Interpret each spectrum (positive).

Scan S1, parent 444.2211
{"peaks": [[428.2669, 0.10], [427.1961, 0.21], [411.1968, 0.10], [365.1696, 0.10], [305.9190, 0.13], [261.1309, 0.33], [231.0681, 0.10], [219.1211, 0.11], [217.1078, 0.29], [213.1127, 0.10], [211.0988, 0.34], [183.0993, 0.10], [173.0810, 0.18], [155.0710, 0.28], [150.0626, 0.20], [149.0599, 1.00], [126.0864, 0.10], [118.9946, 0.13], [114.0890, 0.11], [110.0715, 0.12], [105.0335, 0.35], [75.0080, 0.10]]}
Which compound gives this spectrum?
Neutral losses: NH3 to 427.1961. Low-mass fragments fit 75.0080 C2H3O3+. Observed at 4.5 min.

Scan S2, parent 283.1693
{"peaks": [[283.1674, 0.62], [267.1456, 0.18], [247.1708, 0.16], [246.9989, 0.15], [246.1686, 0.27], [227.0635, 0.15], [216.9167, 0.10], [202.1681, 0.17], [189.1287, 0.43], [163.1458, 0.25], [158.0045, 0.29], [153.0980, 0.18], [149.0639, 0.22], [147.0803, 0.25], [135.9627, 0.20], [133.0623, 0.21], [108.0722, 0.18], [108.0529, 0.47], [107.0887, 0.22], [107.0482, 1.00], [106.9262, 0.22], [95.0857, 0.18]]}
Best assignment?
C19H23O2+; most likely C19H22O2 as [M+H]+. No structure assigned. Some main peaks are unassigned, so the spectrum may be mixed. Observed at 4.5 min.

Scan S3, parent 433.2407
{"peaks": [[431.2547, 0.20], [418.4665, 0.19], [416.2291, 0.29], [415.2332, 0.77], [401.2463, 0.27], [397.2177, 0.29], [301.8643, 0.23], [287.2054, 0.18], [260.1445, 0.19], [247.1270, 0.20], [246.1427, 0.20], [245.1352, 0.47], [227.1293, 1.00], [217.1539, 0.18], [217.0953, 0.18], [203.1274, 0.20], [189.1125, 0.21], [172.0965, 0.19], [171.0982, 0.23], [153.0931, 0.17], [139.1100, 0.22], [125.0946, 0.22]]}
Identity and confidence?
Tentative composition C21H37O9+. This scan alone may not settle the call. Some main peaks are unassigned, so the spectrum may be mixed. Observed at 4.5 min.

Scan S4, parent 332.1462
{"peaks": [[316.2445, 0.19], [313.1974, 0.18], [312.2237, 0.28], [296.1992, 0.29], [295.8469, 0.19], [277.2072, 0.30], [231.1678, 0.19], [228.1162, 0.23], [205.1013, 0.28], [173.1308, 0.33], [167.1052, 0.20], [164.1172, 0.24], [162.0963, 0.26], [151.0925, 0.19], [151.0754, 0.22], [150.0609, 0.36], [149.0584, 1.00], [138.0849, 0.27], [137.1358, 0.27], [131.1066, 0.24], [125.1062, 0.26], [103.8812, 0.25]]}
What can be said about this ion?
Tentative composition C18H22NO5+. This scan alone may not settle the call. Observed at 4.5 min.

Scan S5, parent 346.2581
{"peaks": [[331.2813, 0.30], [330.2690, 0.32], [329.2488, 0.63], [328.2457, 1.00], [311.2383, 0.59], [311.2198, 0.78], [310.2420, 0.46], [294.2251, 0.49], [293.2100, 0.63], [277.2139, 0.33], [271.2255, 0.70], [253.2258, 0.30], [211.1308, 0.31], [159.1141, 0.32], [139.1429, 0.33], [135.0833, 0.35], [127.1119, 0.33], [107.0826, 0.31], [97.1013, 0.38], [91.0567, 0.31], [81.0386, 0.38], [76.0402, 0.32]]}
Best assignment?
Tentative composition C18H36NO5+. Some main peaks are unassigned, so the spectrum may be mixed. Observed at 4.5 min.

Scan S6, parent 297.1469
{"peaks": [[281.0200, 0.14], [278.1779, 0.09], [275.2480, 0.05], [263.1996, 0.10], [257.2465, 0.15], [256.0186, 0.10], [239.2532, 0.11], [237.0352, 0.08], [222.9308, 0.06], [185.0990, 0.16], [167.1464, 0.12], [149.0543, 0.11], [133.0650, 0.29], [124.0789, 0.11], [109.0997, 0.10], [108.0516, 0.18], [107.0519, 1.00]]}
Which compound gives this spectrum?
Ion formula C19H21O3+; adduct and structure open. This scan alone may not settle the call. Some main peaks are unassigned, so the spectrum may be mixed. Observed at 4.5 min.

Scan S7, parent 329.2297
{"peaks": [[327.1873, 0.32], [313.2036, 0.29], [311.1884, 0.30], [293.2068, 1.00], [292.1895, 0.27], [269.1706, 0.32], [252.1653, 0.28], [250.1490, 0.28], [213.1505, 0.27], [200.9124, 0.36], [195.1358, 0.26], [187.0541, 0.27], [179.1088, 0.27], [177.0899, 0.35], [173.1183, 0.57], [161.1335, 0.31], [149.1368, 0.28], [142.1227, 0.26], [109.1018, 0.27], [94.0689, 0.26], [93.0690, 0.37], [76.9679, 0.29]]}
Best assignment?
Tentative composition C18H33O5+. This scan alone may not settle the call. Some main peaks are unassigned, so the spectrum may be mixed. Observed at 4.5 min.

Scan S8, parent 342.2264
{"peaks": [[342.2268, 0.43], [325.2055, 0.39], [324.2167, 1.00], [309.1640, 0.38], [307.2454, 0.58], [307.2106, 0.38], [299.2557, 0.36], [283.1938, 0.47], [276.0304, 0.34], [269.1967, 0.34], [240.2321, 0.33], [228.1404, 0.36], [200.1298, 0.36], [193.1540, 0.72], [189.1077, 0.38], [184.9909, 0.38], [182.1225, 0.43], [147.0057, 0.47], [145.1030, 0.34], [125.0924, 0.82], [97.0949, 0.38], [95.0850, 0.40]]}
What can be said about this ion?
Tentative composition C18H32NO5+. This scan alone may not settle the call. Some main peaks are unassigned, so the spectrum may be mixed. Observed at 4.6 min.

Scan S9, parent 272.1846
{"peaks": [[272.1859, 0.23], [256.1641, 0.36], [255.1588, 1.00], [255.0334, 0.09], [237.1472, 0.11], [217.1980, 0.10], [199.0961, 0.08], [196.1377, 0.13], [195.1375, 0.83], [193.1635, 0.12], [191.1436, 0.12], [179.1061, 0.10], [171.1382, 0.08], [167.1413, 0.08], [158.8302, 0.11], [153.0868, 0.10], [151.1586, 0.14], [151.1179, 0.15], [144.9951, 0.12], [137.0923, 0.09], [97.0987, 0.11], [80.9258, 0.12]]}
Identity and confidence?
Tentative composition C14H26NO4+. This scan alone may not settle the call. Observed at 4.6 min.

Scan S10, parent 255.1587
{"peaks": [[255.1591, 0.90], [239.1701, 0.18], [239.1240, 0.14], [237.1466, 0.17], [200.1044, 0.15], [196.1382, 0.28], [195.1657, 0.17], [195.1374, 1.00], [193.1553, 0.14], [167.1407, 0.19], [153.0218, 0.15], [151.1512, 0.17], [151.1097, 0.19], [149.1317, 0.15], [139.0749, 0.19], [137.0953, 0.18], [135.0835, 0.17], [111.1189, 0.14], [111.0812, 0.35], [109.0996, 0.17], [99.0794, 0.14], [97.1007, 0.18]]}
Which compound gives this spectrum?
Tentative composition C14H23O4+. This scan alone may not settle the call. Observed at 4.6 min.

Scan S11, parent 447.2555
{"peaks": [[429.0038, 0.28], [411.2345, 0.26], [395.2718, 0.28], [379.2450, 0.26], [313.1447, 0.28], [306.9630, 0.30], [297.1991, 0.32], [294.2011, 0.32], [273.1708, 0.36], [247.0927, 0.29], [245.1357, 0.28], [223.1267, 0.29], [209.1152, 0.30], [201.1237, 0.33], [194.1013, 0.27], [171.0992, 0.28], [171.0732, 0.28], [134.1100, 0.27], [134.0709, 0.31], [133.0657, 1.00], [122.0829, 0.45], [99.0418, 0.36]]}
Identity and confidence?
Neutral losses: 2 H2O to 411.2345. Observed at 4.7 min.

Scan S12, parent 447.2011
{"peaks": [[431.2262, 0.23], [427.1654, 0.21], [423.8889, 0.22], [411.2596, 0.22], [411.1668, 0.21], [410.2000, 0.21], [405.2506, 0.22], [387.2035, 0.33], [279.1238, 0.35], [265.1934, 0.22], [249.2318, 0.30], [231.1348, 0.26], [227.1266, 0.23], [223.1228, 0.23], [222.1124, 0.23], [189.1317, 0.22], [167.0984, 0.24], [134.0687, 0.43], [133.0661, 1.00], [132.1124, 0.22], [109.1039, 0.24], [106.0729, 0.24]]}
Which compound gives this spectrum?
Tentative composition C24H31O8+. This scan alone may not settle the call. Some main peaks are unassigned, so the spectrum may be mixed. Observed at 4.7 min.

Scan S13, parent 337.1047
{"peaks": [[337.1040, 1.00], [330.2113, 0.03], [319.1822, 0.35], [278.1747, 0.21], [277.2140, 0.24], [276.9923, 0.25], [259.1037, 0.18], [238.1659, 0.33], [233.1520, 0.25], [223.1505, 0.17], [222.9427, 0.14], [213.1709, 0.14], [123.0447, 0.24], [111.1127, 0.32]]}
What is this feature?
Tentative composition C18H18NaO5+. This ion alone may not settle the call. Some main peaks are unassigned, so the spectrum may be mixed. Observed at 4.7 min.

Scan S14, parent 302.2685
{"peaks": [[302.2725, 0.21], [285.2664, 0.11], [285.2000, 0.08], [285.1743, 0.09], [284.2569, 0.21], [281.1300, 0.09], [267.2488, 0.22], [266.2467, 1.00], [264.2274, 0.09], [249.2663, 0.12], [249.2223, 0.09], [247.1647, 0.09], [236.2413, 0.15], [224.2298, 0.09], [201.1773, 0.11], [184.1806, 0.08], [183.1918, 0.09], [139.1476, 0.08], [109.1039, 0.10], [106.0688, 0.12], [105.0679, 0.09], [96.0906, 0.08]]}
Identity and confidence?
Tentative composition C17H36NO3+. Observed at 4.7 min.

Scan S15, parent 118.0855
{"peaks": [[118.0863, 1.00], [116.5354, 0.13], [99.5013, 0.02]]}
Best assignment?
Tentative composition C5H12NO2+. This scan alone may not settle the call. Observed at 4.7 min.

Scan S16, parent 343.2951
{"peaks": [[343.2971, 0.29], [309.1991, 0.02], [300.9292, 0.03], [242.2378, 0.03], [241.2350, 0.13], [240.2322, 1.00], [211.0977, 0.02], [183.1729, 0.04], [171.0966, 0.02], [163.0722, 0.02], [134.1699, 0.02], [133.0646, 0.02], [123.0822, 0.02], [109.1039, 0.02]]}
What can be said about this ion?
Ion formula C19H39N2O3+; adduct and structure open. Class: Carboxylic acids and derivatives. This scan alone may not settle the call. Observed at 4.7 min.

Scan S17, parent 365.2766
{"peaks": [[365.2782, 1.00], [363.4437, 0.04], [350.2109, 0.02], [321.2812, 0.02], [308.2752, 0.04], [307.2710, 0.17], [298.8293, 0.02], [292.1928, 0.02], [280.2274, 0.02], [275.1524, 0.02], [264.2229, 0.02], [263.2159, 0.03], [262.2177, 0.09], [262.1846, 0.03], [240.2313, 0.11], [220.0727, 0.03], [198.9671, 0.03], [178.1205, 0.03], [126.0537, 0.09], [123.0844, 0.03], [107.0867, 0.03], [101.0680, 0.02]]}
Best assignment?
[M+Na]+ of C19H38N2O3; a weak lead is Lauramidopropyl betaine, CCCCCCCCCCCC(=O)NCCC[N+](C)(C)CC(=O)[O-] or something close to it. Observed at 4.8 min.
Possible structures for C19H38N2O3 [M+Na]+ (probability): Lauramidopropyl betaine, CCCCCCCCCCCC(=O)NCCC[N+](C)(C)CC(=O)[O-]: 61%; none of these: 39%

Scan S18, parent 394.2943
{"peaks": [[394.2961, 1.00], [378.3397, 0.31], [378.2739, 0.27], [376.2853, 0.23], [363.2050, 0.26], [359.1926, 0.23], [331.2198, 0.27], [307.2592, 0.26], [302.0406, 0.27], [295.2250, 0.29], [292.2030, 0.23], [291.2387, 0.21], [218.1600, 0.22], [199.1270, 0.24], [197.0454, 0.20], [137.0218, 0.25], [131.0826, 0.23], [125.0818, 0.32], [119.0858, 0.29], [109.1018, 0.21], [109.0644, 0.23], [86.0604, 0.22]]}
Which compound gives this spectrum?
Tentative composition C23H40NO4+. Observed at 4.8 min.

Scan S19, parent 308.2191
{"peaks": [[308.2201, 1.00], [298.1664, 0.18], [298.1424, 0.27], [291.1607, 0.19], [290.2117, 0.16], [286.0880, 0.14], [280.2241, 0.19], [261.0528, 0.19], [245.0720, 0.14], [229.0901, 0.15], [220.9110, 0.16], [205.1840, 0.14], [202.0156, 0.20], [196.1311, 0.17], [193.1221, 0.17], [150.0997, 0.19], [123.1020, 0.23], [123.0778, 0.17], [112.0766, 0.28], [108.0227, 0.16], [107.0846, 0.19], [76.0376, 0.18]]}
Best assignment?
Tentative composition C18H30NO3+. This scan alone may not settle the call. Some main peaks are unassigned, so the spectrum may be mixed. Observed at 4.8 min.

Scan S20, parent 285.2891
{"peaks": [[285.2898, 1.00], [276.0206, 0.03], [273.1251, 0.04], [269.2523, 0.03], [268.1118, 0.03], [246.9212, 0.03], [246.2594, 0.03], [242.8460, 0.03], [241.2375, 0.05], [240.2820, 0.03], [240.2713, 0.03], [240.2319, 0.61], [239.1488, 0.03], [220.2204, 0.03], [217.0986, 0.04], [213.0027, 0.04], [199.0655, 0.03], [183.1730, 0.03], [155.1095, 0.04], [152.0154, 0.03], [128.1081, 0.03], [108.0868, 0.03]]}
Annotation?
C17H37N2O+; most likely C17H36N2O as [M+H]+. No structure assigned. This scan alone may not settle the call. Observed at 4.8 min.
Possible structures for C17H36N2O [M+H]+ (probability): N-[2-(dimethylamino)ethyl]tridecanamide, CCCCCCCCCCCCC(=O)NCCN(C)C: 11%; N-[3-(Dimethylamino)propyl]dodecanamide, CCCCCCCCCCCC(=O)NCCCN(C)C: 7%; N-[3-(ethylamino)propyl]dodecanamide, CCCCCCCCCCCC(=O)NCCCNCC: 7%; none of these: 75%

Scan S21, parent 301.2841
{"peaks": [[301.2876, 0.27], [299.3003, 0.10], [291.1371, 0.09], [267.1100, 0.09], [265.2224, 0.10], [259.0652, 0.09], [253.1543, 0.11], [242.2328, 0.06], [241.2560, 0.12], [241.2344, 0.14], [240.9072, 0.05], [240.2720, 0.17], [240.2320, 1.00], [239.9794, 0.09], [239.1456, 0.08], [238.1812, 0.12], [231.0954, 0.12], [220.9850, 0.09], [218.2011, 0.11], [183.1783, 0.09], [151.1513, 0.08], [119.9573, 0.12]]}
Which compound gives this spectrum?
Tentative composition C17H37N2O2+. This scan alone may not settle the call. Observed at 4.9 min.
Possible structures for C17H36N2O2 [M+H]+ (probability): lauramidopropyl dimethylamine oxide, CCCCCCCCCCCC(=O)NCCC[N+](C)(C)[O-]: 13%; N-[3-(2-hydroxyethylamino)propyl]dodecanamide, CCCCCCCCCCCC(=O)NCCCNCCO: 4%; none of these: 83%

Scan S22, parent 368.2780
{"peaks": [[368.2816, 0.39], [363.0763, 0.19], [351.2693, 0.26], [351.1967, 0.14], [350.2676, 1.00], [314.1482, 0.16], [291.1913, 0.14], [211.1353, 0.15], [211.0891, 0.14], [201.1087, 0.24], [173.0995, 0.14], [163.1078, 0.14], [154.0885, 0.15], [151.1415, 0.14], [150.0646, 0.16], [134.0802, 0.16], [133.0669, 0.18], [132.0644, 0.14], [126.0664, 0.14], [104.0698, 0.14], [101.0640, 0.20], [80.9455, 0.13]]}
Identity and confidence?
Tentative composition C21H38NO4+. This scan alone may not settle the call. Some main peaks are unassigned, so the spectrum may be mixed. Observed at 4.9 min.

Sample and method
Organism: Homo sapiens
Mass spectrometer: maXis
Study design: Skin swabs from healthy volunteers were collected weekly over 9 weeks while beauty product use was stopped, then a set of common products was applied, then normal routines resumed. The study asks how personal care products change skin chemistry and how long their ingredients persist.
Sample metadata: clinical group: healthy; time: week 6.5; material: skin swab, Face; treatment: common beauty products applied; method: C18 positive ESI, maXis Q-TOF
Dataset: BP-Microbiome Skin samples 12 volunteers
